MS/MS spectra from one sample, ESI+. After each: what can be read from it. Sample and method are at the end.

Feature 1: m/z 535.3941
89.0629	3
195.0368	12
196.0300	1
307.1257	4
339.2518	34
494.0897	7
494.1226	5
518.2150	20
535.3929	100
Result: The ion is C30H56NaO6+. Another ion of the same compound would help confirm this. Retention time: 82 s.

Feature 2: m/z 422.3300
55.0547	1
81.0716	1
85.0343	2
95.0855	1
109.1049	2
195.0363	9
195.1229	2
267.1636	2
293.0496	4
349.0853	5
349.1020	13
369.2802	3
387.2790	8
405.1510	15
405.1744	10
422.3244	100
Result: Fragments with one fitting formula: 95.0855 C7H11+, 55.0547 C4H7+. No formula scored well. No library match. Retention time: 67 s.

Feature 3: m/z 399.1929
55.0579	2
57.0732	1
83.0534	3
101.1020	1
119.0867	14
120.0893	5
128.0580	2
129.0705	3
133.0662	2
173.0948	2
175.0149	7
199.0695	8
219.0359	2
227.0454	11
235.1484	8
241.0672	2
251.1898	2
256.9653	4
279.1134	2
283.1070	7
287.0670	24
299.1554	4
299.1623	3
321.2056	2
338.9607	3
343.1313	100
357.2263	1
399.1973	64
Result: Neutral losses: C4H8 to 343.1313. Fragments with one fitting formula: 119.0867 C9H11+. No formula scored well. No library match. Retention time: 59 s.

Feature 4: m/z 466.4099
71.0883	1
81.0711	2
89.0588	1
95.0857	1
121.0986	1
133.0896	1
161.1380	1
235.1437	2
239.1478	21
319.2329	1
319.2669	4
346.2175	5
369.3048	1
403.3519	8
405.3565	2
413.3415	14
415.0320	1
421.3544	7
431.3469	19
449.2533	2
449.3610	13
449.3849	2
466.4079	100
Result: Neutral losses: C2H7N to 421.3544. Fragments with one fitting formula: 95.0857 C7H11+, 89.0588 C4H9O2+, 81.0711 C6H9+. No formula scored well. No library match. Retention time: 134 s.

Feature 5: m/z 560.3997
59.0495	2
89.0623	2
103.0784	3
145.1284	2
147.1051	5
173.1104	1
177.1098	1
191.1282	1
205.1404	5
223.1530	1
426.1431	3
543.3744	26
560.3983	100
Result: Neutral losses: NH3 to 543.3744. Fragments with one fitting formula: 59.0495 C3H7O+. No formula scored well. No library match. Retention time: 29 s.

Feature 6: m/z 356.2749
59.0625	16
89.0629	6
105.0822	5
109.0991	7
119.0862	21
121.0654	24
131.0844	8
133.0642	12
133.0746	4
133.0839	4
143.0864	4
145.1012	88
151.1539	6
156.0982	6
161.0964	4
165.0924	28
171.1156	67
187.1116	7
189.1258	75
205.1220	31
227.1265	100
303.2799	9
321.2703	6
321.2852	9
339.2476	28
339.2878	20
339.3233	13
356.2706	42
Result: Ion formula probably C20H38NO4+. This scan alone may not settle the call. Retention time: 79 s.

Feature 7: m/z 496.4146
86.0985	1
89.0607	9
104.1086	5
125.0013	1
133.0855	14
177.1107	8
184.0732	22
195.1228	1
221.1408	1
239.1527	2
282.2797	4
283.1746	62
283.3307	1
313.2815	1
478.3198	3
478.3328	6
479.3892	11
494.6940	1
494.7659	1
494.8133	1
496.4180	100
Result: Neutral losses: NH3 to 479.3892. Fragments with one fitting formula: 89.0607 C4H9O2+. No formula scored well. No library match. Retention time: 147 s.

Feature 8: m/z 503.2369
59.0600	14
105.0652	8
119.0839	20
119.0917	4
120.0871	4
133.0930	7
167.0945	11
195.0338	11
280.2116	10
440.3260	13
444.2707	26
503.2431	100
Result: Fragments with one fitting formula: 105.0652 C3H9N2O2+, 59.0600 C2H7N2+. No formula scored well. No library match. Retention time: 109 s.

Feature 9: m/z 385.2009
59.0514	2
59.0633	4
83.0483	3
85.0307	2
105.0707	8	C8H9+
133.0648	100	C9H9O+
233.1150	2
235.1254	2
251.1268	63	C14H19O4+
322.2041	2
367.1930	2
368.2642	1
368.2930	9
385.2031	5	precursor
Result: C23H29O5+; most likely C23H28O5 as [M+H]+. No structure assigned. Retention time: 59 s.

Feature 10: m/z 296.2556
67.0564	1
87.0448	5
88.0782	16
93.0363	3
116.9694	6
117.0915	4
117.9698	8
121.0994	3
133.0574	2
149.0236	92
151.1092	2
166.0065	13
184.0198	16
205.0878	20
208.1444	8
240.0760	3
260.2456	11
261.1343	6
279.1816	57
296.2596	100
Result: Ion formula probably C18H34NO2+. This scan alone may not settle the call. Some main peaks are unassigned, so the spectrum may be mixed. Retention time: 90 s.

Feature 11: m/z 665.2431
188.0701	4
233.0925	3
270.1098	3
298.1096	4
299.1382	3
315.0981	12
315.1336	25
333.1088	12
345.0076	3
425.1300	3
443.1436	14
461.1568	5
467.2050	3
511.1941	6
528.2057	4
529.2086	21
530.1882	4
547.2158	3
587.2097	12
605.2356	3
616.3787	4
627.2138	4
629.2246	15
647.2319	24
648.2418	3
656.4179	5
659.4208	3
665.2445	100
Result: Neutral losses: 2 H2O to 629.2246. Tentative formulas, best first: C36H38N2NaO9+ (93% of fragment height). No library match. Retention time: 22 s.

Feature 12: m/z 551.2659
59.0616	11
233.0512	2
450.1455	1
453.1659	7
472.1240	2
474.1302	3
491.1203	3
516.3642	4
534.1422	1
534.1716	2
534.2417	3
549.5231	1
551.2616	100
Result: Neutral losses: NH3 to 534.2417. Fragments with one fitting formula: 59.0616 C2H7N2+. No formula scored well. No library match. Retention time: 52 s.

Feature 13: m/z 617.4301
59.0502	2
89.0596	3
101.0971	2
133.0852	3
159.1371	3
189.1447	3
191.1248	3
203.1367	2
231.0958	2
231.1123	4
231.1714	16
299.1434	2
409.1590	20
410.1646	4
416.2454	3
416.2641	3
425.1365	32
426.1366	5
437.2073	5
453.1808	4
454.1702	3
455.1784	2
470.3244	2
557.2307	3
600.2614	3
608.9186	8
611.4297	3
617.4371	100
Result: Fragments with one fitting formula: 101.0971 C6H13O+, 89.0596 C4H9O2+, 59.0502 C3H7O+. No formula scored well. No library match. Retention time: 32 s.

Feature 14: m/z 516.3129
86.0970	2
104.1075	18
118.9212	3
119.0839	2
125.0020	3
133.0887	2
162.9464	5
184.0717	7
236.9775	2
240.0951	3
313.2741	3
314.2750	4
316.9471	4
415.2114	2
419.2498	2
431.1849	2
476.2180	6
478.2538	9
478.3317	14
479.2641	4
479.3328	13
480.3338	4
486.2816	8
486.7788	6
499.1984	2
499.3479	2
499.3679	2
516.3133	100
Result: Fragments with one fitting formula: 104.1075 C5H14NO+, 86.0970 C5H12N+. No formula scored well. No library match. Retention time: 101 s.

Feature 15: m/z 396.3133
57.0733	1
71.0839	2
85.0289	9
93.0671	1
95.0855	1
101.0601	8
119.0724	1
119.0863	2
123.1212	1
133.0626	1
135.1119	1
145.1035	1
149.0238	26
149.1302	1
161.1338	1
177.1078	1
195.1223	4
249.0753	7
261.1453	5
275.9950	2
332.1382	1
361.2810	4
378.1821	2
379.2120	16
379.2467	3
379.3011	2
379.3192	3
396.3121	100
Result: Fragments with one fitting formula: 119.0863 C9H11+, 95.0855 C7H11+, 85.0289 C4H5O2+. No formula scored well. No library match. Retention time: 56 s.

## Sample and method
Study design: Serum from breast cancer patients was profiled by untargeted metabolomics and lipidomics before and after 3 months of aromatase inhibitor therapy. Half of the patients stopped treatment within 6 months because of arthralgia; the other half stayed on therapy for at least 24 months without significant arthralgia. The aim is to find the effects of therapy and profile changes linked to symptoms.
Run type: pooled QC
Method: positive mode
Study: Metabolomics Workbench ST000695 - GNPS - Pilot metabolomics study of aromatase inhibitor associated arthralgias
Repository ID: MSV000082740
